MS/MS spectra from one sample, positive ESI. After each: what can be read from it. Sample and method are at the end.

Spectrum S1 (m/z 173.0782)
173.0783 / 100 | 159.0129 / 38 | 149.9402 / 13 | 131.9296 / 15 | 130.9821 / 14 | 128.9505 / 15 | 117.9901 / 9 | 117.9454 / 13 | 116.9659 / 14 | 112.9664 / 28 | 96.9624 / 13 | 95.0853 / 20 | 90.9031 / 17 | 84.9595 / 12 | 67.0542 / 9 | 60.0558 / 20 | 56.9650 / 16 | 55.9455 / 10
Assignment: No confident match or formula. Retention 17 s.

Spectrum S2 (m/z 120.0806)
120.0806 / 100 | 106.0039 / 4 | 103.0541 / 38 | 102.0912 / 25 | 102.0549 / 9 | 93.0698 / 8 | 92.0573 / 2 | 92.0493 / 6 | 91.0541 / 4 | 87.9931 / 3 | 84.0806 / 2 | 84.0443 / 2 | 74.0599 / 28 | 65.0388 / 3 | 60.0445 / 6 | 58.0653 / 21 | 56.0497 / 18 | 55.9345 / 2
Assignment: Ion formula C8H10N+; adduct and structure open. Retention 19 s.

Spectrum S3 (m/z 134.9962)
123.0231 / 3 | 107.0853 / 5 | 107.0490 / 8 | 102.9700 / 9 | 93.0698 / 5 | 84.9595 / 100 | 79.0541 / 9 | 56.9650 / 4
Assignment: Likely inorganic or metal-containing ion. Confidence 0.80. Retention 19 s.

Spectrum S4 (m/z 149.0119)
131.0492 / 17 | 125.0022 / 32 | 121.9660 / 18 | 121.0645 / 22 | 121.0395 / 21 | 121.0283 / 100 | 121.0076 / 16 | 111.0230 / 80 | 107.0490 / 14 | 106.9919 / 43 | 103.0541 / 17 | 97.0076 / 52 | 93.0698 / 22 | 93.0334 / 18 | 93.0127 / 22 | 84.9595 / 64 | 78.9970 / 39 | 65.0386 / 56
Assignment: No annotation. Retention 21 s.

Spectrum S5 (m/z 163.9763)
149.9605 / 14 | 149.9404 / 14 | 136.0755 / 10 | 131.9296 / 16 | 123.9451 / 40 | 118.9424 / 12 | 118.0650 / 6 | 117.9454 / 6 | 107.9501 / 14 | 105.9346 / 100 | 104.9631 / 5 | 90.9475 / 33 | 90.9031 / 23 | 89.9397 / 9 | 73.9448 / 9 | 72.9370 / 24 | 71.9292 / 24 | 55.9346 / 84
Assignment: Likely inorganic or metal-containing ion. Confidence 0.80. Retention 22 s.

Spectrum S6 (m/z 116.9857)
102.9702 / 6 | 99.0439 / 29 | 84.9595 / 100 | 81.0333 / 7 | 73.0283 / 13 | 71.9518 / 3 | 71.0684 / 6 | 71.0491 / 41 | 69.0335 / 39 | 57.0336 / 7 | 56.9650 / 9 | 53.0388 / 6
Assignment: Neutral losses: CH4O to 84.9595. Retention 22 s.

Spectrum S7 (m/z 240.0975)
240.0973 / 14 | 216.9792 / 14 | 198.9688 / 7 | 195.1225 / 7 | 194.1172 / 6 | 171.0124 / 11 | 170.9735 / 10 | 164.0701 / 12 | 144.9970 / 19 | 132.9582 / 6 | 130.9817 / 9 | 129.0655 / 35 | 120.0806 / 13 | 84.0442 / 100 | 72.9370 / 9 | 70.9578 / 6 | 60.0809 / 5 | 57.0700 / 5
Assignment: Tentative composition C10H14N3O4+. This spectrum alone may not be enough to confirm it. Confidence 0.82. Retention 24 s.
Chance of each structure for C10H13N3O4 [M+H]+: 0.16 N-(2,6-dioxopiperidin-3-yl)-5-oxopyrrolidine-2-carboxamide, O=C1CCC(NC(=O)C2CCC(=O)N2)C(=O)N1 | 0.84 other
Peak formulas, by exact mass: 240.0973: precursor | 164.0701: C9H10NO2+ (CH4N2O2 lost) | 129.0655: C5H9N2O2+ (C5H5NO2 lost) | 120.0806: C8H10N+ (C2H4N2O4 lost) | 84.0442: C4H6NO+ (C6H8N2O3 lost) | 60.0809: C3H10N+ (C7H4N2O4 lost) | 57.0700: C4H9+ (C6H5N3O4 lost)

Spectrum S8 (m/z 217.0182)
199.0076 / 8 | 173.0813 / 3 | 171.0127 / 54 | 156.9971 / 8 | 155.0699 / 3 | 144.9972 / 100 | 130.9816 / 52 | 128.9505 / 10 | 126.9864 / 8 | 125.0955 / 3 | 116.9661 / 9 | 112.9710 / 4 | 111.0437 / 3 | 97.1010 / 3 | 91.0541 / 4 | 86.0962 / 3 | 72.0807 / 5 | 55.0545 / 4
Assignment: Neutral losses: CH2O2 to 171.0127. Retention 25 s.

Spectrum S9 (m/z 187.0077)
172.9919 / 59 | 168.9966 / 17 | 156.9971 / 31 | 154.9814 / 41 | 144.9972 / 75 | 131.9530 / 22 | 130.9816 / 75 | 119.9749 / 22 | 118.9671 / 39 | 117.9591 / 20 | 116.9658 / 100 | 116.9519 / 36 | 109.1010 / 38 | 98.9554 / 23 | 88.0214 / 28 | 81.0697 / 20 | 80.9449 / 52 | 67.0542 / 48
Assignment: Neutral losses: H2O to 168.9966, CH2O to 156.9971, CH4O to 154.9814, C2H2O to 144.9972. Fragments with one fitting formula: 67.0542 C5H7+. Retention 25 s.

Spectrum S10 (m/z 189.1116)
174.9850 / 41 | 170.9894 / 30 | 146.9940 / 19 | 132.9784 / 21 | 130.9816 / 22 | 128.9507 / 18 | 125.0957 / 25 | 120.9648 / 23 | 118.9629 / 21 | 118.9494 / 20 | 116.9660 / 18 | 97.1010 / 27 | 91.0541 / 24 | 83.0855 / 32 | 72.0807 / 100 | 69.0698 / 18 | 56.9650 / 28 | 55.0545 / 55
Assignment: Neutral losses: CH2O2 + H2O to 125.0957. Fragments with one fitting formula: 125.0957 C8H13O+, 97.1010 C7H13+, 83.0855 C6H11+, 72.0807 C4H10N+, 69.0698 C5H9+, 55.0545 C4H7+. Retention 26 s.

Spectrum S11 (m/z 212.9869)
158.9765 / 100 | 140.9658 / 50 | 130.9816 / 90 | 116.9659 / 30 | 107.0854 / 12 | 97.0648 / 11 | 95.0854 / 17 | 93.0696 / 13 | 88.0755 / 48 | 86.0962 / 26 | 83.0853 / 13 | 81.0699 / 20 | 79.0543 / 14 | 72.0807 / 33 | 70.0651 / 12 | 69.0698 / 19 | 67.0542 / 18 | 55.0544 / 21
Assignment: Not annotated. Retention 38 s.

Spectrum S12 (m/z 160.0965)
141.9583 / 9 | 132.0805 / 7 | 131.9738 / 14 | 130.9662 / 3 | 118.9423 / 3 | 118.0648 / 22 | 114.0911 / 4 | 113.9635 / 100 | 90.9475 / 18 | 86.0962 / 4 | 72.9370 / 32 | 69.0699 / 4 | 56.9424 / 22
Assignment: Tentative composition C7H14NO3+. Much of the strong signal is not assigned to this ion. Retention 41 s.

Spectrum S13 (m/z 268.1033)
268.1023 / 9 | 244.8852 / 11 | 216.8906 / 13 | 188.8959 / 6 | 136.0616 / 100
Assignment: [M+H]+ of C10H13N5O4; probably Adenosine, Nc1ncnc2c1ncn2C1OC(CO)C(O)C1O or a near isomer. Class: Purine nucleosides. Confidence 0.74. Retention 52 s.
Chance of each structure for C10H13N5O4 [M+H]+: 0.39 Adenosine, Nc1ncnc2c1ncn2C1OC(CO)C(O)C1O | 0.61 other
Peak formulas, by exact mass: 268.1023: precursor | 136.0616: C5H6N5+ (C5H8O4 lost)

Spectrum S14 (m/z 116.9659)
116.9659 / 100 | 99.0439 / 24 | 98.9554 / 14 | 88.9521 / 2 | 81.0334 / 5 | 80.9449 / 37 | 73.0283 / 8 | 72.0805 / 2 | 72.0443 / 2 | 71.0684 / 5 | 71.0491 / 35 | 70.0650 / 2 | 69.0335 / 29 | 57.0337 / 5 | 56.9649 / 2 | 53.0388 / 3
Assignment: Neutral losses: H2O to 98.9554, 2 H2O to 80.9449. Retention 65 s.

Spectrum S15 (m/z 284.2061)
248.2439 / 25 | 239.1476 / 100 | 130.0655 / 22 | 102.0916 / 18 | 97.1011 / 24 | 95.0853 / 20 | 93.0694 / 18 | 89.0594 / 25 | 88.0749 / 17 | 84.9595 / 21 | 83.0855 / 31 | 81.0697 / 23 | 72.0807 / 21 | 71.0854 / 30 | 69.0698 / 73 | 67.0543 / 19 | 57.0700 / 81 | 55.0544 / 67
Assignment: Tentative composition C12H30NO6+. This spectrum alone may not be enough to confirm it. Confidence 0.81. Retention 81 s.
Peak formulas, by exact mass: 239.1476: C10H23O6+ (C2H7N lost) | 97.1011: C7H13+ (C5H17NO6 lost) | 95.0853: C7H11+ (C5H19NO6 lost) | 93.0694: C7H9+ (C5H21NO6 lost) | 89.0594: C4H9O2+ (C8H21NO4 lost) | 83.0855: C6H11+ | 81.0697: C6H9+ | 71.0854: C5H11+ | 69.0698: C5H9+ | 67.0543: C5H7+ | 57.0700: C4H9+ | 55.0544: C4H7+

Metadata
Source: Mus musculus
Instrument: Q Exactive
Method: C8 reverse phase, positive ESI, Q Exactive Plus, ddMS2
Material: stomach tissue
Title: Mice GIMap Stomach Positive
